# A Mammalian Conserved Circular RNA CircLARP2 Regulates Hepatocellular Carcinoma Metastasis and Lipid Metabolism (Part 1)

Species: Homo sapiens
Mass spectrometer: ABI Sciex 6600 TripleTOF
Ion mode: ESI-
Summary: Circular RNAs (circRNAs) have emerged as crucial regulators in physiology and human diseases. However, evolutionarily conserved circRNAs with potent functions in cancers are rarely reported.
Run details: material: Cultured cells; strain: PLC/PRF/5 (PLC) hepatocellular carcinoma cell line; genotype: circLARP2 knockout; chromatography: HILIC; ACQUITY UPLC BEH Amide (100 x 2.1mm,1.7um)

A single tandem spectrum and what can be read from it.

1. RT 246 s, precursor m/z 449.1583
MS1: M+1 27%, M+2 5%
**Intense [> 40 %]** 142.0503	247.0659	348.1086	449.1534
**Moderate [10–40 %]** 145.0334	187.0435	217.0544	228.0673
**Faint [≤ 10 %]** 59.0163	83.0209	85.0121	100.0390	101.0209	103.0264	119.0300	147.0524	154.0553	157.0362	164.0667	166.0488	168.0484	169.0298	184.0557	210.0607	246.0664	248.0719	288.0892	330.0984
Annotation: Ranked ion formulas (unconfirmed): C18H29N2O9S-, score 0.23.
